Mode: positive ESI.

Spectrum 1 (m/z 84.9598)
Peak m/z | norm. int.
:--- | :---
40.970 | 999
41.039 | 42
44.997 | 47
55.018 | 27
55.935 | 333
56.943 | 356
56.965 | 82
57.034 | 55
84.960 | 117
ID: Likely inorganic or metal-containing ion.

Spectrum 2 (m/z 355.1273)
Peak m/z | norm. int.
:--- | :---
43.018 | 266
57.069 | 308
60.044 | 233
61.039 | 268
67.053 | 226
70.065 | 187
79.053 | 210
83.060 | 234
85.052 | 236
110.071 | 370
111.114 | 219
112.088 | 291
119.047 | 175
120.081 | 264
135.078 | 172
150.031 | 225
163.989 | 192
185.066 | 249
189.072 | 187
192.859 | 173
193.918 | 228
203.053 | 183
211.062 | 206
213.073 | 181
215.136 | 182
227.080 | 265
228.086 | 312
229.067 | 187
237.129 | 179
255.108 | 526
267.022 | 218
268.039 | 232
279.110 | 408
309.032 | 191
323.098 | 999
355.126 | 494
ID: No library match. No formula scored well. Small ions: 120.081 C8H10N+, 110.071 C5H8N3+, 83.060 C4H7N2+, 70.065 C4H8N+, 60.044 C2H6NO+, 57.069 C4H9+, 43.018 C2H3O+. Possible markers: 120.081 (phenylalanine immonium), 110.071 (histidine immonium), 70.065 (proline immonium).

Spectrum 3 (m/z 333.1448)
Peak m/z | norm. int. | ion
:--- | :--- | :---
43.019 | 104 | C2H3O+
96.044 | 46 | C5H6NO+
97.065 | 56 | C6H9O+
120.967 | 54 | 
134.061 | 48 | 
136.075 | 428 | C8H10NO+
138.055 | 72 | C7H8NO2+
160.074 | 40 | 
162.053 | 283 | 
162.089 | 128 | 
163.085 | 81 | 
173.082 | 37 | 
174.092 | 86 | C11H12NO+
177.102 | 57 | C10H13N2O+
187.084 | 76 | 
188.071 | 174 | 
189.077 | 46 | 
189.102 | 46 | C11H13N2O+
190.085 | 161 | C11H12NO2+
191.082 | 59 | C10H11N2O2+
205.096 | 999 | C11H13N2O2+
206.079 | 150 | 
206.103 | 368 | 
207.112 | 238 | C11H15N2O2+
215.118 | 108 | C13H15N2O+
216.104 | 49 | 
227.117 | 48 | C14H15N2O+
231.109 | 55 | 
241.097 | 88 | C14H13N2O2+
255.113 | 409 | C15H15N2O2+
274.107 | 42 | C15H16NO4+
283.106 | 131 | 
291.134 | 46 | C15H19N2O4+
301.116 | 39 | 
315.133 | 95 | C17H19N2O4+
333.145 | 213 | C17H21N2O5+ precursor
ID: Tentative composition C17H21N2O5+.

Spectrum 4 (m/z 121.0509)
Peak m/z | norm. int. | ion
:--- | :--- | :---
40.019 | 18 | 
43.029 | 27 | 
52.019 | 39 | C3H2N+
60.986 | 19 | 
65.038 | 19 | 
67.029 | 195 | C3H3N2+
67.055 | 24 | 
77.038 | 83 | 
79.055 | 54 | 
91.055 | 16 | 
93.069 | 20 | 
94.040 | 599 | C4H4N3+
103.054 | 21 | 
121.051 | 999 | C5H5N4+ precursor
ID: [M+H]+ of C5H4N4; best candidate, uncertain: Purine, c1ncc2nc[nH]c2n1. The call may need more than this one scan.
Candidates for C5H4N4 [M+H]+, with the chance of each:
Purine, c1ncc2nc[nH]c2n1 (0.59)
none of these (0.41)

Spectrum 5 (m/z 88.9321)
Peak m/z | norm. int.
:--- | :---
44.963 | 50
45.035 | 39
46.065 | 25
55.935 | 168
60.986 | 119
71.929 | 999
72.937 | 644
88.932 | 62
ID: Likely inorganic or metal-containing ion.

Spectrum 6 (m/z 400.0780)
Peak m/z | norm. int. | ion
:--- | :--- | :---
65.039 | 44 | 
92.049 | 140 | C6H6N+
94.066 | 23 | 
107.072 | 35 | 
122.060 | 256 | C7H8NO+
138.055 | 148 | 
152.070 | 999 | C8H10NO2+
153.078 | 90 | 
168.066 | 263 | 
170.081 | 189 | 
185.052 | 124 | C8H7F2N2O+
216.032 | 124 | 
303.081 | 42 | 
304.089 | 115 | C15H12F2N3O2+
321.093 | 101 | C15H16FN3O2S+•
336.114 | 419 | C16H16F2N3O3+
337.114 | 28 | 
400.076 | 748 | C16H16F2N3O5S+ precursor
ID: [M+H]+ of C16H15F2N3O5S, probably COc1ccnc(CS(=O)(=O)c2nc3ccc(OC(F)F)cc3[nH]2)c1OC. Class: Benzimidazoles.
Candidates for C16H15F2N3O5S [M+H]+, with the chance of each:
COc1ccnc(CS(=O)(=O)c2nc3ccc(OC(F)F)cc3[nH]2)c1OC (0.80)
none of these (0.20)

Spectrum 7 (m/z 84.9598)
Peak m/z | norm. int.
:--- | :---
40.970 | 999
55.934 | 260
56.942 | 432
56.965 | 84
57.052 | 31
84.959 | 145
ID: Likely inorganic or metal-containing ion.

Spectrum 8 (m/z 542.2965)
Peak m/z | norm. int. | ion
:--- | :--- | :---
70.066 | 460 | C4H8N+
72.081 | 78 | C4H10N+
86.097 | 99 | C5H12N+
117.102 | 89 | 
119.084 | 66 | 
127.078 | 72 | 
132.063 | 64 | 
145.102 | 95 | C11H13+
147.077 | 71 | 
159.114 | 127 | 
183.149 | 248 | 
184.154 | 70 | 
211.142 | 142 | 
227.177 | 113 | 
253.196 | 175 | C19H25+
255.169 | 70 | 
255.210 | 229 | C19H27+
265.194 | 79 | C20H25+
271.202 | 145 | 
283.205 | 329 | C20H27O+
284.208 | 73 | 
289.215 | 235 | C19H29O2+
295.203 | 140 | 
301.216 | 999 | C20H29O2+
302.217 | 75 | 
313.220 | 94 | 
319.228 | 148 | 
330.241 | 216 | C21H32NO2+
348.189 | 72 | 
348.253 | 745 | C21H34NO3+
366.265 | 684 | C21H36NO4+
367.257 | 82 | 
447.233 | 99 | 
524.276 | 64 | 
526.258 | 85 | 
542.296 | 801 | C27H44NO10+ precursor
ID: Tentative composition C27H44NO10+.

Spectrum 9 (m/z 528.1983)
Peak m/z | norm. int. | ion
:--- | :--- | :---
51.022 | 46 | C4H3+
84.044 | 31 | 
152.068 | 44 | 
194.083 | 59 | 
195.093 | 31 | 
218.081 | 49 | C12H12NO3+
273.123 | 29 | 
288.105 | 44 | 
289.115 | 64 | 
301.115 | 43 | 
315.095 | 34 | 
327.152 | 56 | 
329.117 | 38 | 
353.147 | 29 | 
365.167 | 33 | 
368.122 | 50 | C19H18N3O5+
373.140 | 59 | C19H21N2O6+
377.133 | 30 | 
380.173 | 49 | 
388.116 | 31 | 
401.136 | 74 | 
404.156 | 63 | 
432.160 | 53 | 
434.131 | 32 | 
450.167 | 55 | 
453.184 | 31 | 
464.182 | 36 | 
466.196 | 65 | C25H28N3O6+
469.520 | 31 | 
482.188 | 203 | 
489.567 | 32 | 
492.173 | 115 | 
510.186 | 999 | C26H28N3O8+
511.152 | 40 | 
511.190 | 77 | 
528.195 | 348 | C26H30N3O9+ precursor
ID: Tentative composition C26H30N3O9+.

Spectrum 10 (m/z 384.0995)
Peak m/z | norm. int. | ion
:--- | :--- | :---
45.033 | 90 | C2H5O+
57.069 | 58 | C4H9+
58.066 | 69 | C3H8N+
60.046 | 66 | 
70.064 | 117 | C4H8N+
86.095 | 57 | 
87.099 | 92 | 
99.042 | 56 | C3H8NaO2+
120.080 | 152 | C8H10N+
141.088 | 61 | 
148.117 | 117 | 
150.087 | 56 | C4H12N3O3+
160.119 | 81 | 
171.051 | 165 | 
171.118 | 58 | 
186.133 | 60 | 
190.082 | 291 | C6H12N3O4+
201.087 | 66 | 
217.004 | 905 | C8H6N2NaO2S+
229.123 | 71 | 
256.132 | 59 | C16H18NO2+
261.177 | 75 | 
269.191 | 79 | 
270.968 | 56 | 
312.204 | 91 | 
320.139 | 500 | 
324.022 | 67 | 
324.119 | 56 | C17H19NNaO4+
330.219 | 124 | 
334.141 | 87 | 
335.118 | 75 | 
348.221 | 76 | 
350.121 | 55 | 
353.044 | 83 | 
366.112 | 70 | 
384.098 | 999 | C17H19N3NaO4S+ precursor
ID: [M+Na]+ of C17H19N3O4S; best candidate, uncertain: Omeprazole sulfone, COc1ccc2nc(S(=O)(=O)Cc3ncc(C)c(OC)c3C)[nH]c2c1. Class: Benzimidazoles.
Candidates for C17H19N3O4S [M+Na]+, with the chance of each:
Omeprazole sulfone, COc1ccc2nc(S(=O)(=O)Cc3ncc(C)c(OC)c3C)[nH]c2c1 (0.58)
none of these (0.42)

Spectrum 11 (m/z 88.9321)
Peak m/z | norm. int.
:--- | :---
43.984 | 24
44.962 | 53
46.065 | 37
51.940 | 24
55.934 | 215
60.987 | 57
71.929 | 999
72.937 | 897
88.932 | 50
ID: Likely inorganic or metal-containing ion.

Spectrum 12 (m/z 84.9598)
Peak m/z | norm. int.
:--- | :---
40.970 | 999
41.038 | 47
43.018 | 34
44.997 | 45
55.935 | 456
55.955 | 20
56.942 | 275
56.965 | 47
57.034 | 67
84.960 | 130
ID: Likely inorganic or metal-containing ion.

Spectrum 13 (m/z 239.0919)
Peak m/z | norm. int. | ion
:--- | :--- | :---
55.018 | 124 | C3H3O+
55.055 | 25 | 
56.966 | 34 | 
57.069 | 37 | 
67.055 | 39 | 
79.053 | 66 | C6H7+
91.053 | 56 | 
93.067 | 26 | 
97.064 | 30 | 
99.045 | 48 | C5H7O2+
105.068 | 25 | 
110.068 | 24 | 
119.047 | 48 | 
119.087 | 41 | 
121.102 | 34 | 
123.081 | 24 | 
133.064 | 55 | 
137.002 | 36 | 
145.051 | 25 | 
147.044 | 29 | 
147.080 | 52 | C10H11O+
151.072 | 24 | 
151.110 | 37 | 
165.053 | 90 | 
165.089 | 24 | 
175.074 | 38 | 
177.091 | 21 | 
179.070 | 745 | C10H11O3+
183.114 | 22 | 
191.986 | 49 | 
193.085 | 999 | C11H13O3+
194.130 | 24 | 
195.101 | 28 | 
221.079 | 23 | 
239.092 | 34 | C12H15O5+ precursor
ID: Likely formula C12H14O5 ([M+H]+, ion C12H15O5+).
Candidates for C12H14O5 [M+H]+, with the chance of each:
3-carboxy-4-methyl-5-propylene-2-furanpropanoic acid, CC=Cc1oc(CCC(=O)O)c(C(=O)O)c1C (0.40)
3,4-dimethyl-5-carboxyethyl-2-furanacrylic acid, Cc1c(C=CC(=O)O)oc(CCC(=O)O)c1C (0.05)
none of these (0.55)

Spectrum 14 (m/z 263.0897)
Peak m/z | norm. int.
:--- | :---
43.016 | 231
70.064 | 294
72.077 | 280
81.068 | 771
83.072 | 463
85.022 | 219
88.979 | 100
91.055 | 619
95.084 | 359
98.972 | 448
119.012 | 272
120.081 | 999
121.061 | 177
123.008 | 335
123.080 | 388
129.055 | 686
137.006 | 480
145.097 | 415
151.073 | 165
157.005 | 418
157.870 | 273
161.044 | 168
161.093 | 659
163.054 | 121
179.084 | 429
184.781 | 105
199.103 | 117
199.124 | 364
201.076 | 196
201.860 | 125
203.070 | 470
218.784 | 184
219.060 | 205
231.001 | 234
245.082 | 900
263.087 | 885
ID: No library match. No formula scored well. Small ions: 163.054 C13H7+, 161.044 C6H9O5+, 145.097 C6H13N2O2+, 129.055 C6H9O3+, 123.080 C8H11O+, 120.081 C8H10N+, 91.055 C7H7+. Possible markers: 120.081 (phenylalanine immonium), 91.055 (benzyl or tropylium).

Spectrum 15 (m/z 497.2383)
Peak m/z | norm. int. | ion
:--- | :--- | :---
70.065 | 39 | 
99.079 | 21 | 
117.069 | 43 | C9H9+
141.016 | 25 | 
159.115 | 52 | 
185.130 | 22 | 
199.149 | 89 | C15H19+
211.147 | 30 | 
227.143 | 237 | C16H19O+
229.158 | 43 | C16H21O+
239.177 | 247 | 
240.185 | 37 | 
245.154 | 113 | C16H21O2+
257.190 | 999 | C18H25O+
258.191 | 105 | 
267.173 | 42 | C19H23O+
285.184 | 691 | C19H25O2+
286.187 | 34 | 
303.162 | 21 | 
303.195 | 783 | C19H27O3+
304.199 | 74 | 
322.135 | 22 | 
332.163 | 22 | 
ID: Likely formula C25H36O10 ([M+H]+, ion C25H37O10+).

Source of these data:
Species: Homo sapiens
Mass spectrometer: 6545 Q-TOF LC/MS
Dose: 40 uL injection
Title: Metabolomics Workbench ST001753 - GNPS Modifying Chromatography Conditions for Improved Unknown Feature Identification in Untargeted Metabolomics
Keywords: GNPS
